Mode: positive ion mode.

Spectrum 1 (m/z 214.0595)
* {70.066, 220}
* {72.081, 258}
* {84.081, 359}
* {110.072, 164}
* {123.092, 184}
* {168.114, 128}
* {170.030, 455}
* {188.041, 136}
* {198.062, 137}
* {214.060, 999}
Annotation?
Tentative composition C6H13KN3O3+. This scan alone may not settle the call. RT = 0.3 min

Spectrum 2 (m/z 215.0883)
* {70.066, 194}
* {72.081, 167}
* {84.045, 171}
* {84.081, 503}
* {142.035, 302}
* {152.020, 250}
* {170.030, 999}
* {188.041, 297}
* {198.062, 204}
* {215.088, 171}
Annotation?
Losses from the precursor: NH3 to 198.062, C2H7N to 170.030. Formula: undetermined. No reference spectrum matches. RT = 0.2 min

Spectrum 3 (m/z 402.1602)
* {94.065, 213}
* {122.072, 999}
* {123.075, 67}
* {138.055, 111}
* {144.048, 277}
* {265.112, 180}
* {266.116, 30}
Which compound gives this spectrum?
Tentative formulas, best first: C19H24N5O3S+ (93% of fragment height). Top candidate: [M+H]+ of C19H23N5O3S. Under C19H24N5O3S+: main product ions: 265.112 C12H17N4OS+, 144.048 C6H10NOS+, 138.055 C7H8NO2+, 122.072 C6H8N3+, 94.065 C6H8N+. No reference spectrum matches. RT = 0.3 min

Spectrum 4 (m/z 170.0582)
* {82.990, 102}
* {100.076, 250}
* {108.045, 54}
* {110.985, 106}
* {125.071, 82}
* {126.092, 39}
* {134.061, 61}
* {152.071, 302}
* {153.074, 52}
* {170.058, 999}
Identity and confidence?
Tentative composition C6H13KNO2+. Another ion of the same compound would help confirm this. RT = 0.3 min

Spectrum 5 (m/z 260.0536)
* {70.066, 242} = C4H8N+
* {84.081, 999} = C5H10N+
* {86.097, 491} = C5H12N+
* {129.103, 691}
* {130.087, 639} = C6H12NO2+
* {132.102, 302} = C6H14NO2+
* {138.055, 604} = C7H8NO2+
* {147.113, 795}
* {213.160, 322}
* {260.054, 406} = C8H15KNO6+ precursor
Identity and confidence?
Tentative composition C8H15KNO6+. Another ion of the same compound would help confirm this. RT = 0.3 min

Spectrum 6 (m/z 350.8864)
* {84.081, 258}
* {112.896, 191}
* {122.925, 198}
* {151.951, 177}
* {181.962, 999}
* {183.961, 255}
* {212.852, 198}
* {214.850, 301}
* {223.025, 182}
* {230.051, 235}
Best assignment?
Likely inorganic or metal-containing ion. This scan alone may not settle the call. RT = 0.3 min

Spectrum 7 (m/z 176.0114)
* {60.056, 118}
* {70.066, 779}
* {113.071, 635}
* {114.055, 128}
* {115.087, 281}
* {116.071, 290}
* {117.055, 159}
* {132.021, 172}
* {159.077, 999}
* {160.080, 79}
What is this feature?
Losses from the precursor: CO2 to 132.021. Formula: undetermined. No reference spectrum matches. RT = 0.3 min

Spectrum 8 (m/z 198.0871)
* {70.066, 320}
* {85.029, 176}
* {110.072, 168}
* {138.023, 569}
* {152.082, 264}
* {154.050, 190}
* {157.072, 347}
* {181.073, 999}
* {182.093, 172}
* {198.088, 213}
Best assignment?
Tentative composition C8H12N3O3+. This spectrum alone may not be enough to confirm it. RT = 0.3 min

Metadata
Source: Homo sapiens
Mass spectrometer: Q Exactive
Extract: methanol-water (1:1)
Method: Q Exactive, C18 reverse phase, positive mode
Material: feces
Treatment: omnivore diet
Material form: lyophilized
Data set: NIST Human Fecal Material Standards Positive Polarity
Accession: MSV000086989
